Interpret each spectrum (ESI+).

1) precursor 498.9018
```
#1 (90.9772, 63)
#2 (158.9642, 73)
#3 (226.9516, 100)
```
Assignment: Probably not a sample metabolite as such: salt cluster ion, C7H3O10F6Na6+. Confidence 0.96. tR 784 s.

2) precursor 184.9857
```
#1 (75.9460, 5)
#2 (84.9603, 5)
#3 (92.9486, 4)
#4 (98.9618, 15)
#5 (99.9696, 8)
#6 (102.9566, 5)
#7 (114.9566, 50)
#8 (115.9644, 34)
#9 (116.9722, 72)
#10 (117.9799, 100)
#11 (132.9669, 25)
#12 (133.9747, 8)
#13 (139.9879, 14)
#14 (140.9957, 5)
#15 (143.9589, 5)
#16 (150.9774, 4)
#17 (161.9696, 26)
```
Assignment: Likely inorganic or metal-containing ion. Confidence 0.80. tR 784 s.

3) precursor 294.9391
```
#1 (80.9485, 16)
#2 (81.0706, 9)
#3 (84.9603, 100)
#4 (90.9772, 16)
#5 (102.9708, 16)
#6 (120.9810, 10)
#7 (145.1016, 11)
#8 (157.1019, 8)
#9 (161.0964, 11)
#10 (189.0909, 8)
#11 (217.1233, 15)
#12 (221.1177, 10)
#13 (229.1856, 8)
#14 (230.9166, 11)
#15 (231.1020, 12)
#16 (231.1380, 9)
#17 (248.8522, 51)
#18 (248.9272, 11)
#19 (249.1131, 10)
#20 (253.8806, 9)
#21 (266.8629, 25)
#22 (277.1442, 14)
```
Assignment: Likely inorganic or metal-containing ion. This scan alone may not settle the call. Confidence 0.78. tR 785 s.

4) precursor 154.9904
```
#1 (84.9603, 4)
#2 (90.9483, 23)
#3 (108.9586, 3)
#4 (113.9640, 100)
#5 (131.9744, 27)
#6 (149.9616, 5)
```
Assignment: Likely inorganic or metal-containing ion. Confidence 0.80. tR 785 s.

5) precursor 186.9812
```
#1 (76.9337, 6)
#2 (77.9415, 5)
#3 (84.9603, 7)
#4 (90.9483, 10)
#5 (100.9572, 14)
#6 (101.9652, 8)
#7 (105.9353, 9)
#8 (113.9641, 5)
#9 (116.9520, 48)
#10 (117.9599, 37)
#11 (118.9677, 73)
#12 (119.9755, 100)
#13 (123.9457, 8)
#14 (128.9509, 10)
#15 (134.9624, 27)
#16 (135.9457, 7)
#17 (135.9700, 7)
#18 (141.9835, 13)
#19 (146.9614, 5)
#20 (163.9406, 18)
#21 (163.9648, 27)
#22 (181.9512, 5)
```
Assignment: Likely inorganic or metal-containing ion. Confidence 0.80. tR 786 s.

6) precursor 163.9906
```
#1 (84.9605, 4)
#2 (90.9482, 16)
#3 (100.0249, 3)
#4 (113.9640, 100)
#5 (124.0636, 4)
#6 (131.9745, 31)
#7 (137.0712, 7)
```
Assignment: Probably not a sample metabolite as such: iron adduct ion, FeC5H6N3+. Confidence 0.90. tR 787 s.

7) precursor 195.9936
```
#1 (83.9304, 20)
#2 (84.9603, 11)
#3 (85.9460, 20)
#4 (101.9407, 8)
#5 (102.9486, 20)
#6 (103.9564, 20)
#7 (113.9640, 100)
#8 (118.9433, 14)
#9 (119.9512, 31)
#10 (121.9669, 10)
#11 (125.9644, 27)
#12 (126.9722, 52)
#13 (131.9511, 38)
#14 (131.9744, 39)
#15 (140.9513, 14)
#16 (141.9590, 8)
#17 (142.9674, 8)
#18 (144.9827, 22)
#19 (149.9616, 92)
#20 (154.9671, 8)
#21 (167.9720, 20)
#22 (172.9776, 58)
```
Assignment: Likely inorganic or metal-containing ion. Confidence 0.80. tR 787 s.

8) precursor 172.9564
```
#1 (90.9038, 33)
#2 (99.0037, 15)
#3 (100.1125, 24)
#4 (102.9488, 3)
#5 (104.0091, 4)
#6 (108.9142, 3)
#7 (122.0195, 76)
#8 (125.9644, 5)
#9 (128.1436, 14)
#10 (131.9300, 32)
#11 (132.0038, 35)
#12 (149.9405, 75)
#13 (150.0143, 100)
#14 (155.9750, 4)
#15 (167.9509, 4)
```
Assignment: Probably not a sample metabolite as such: iron adduct ion, FeC4H6N2Cl+. This scan alone may not settle the call. Confidence 0.95. tR 787 s.

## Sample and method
Source given for the study: environmental samples
Mass spectrometer: Q Exactive
Preparation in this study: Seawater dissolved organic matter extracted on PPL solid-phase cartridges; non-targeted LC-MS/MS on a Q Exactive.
This injection: material: seawater dissolved organic matter, PPL extract; extract: PPL solid-phase extraction; setting: California Current Ecosystem, summer 2019
Data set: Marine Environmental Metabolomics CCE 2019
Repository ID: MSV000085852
